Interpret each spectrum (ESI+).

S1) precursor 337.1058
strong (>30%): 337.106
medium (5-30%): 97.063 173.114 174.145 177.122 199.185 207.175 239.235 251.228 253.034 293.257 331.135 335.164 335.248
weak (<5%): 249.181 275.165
Best ion formula, uncertain: C18H18NaO5+. This scan alone may not settle the call. tR 7.9 min.

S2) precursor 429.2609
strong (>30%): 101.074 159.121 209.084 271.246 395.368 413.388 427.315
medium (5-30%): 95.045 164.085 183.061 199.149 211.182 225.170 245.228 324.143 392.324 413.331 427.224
No formula scored well. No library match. tR 7.9 min.

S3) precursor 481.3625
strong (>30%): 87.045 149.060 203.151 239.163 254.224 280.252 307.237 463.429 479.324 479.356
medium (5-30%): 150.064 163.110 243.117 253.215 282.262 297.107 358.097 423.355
Fragments with one fitting formula: 87.045 C4H7O2+. No formula scored well. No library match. tR 8.0 min.

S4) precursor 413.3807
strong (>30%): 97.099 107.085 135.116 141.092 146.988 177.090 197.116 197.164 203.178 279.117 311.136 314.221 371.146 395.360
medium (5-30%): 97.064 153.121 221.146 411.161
Best ion formula, uncertain: C29H49O+. This scan alone may not settle the call. Some main peaks are unassigned, so the spectrum may be mixed. tR 8.0 min.

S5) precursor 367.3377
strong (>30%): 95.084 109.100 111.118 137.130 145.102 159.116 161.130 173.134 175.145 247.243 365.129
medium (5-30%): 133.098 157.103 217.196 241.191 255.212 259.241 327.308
Fragments with one fitting formula: 159.116 C12H15+, 145.102 C11H13+. No formula scored well. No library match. tR 8.0 min.

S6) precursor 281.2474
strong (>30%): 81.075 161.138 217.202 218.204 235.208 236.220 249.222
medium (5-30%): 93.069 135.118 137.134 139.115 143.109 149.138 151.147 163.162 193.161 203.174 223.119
Composition C18H33O2+; not identified further. This scan alone may not settle the call. Some main peaks are unassigned, so the spectrum may be mixed. tR 8.0 min.

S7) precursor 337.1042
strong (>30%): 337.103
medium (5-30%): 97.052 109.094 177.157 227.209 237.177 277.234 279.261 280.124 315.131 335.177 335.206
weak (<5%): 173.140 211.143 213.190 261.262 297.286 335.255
Best ion formula, uncertain: C18H18NaO5+. This scan alone may not settle the call. tR 8.1 min.

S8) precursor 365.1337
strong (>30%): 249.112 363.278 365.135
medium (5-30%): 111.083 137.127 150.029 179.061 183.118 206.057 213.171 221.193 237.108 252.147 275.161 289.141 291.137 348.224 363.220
Best ion formula, uncertain: C20H22NaO5+. This scan alone may not settle the call. tR 8.1 min.

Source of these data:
Sample origin: Homo sapiens
Acquired on: maXis
Preparation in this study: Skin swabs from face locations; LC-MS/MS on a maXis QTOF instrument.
This injection: time: end of washout, week 4; material: facial skin swab; treatment: no cleanser (washout, water only)
Study: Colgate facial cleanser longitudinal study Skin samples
Tags: Facial cleanser, skin, temporal
Repository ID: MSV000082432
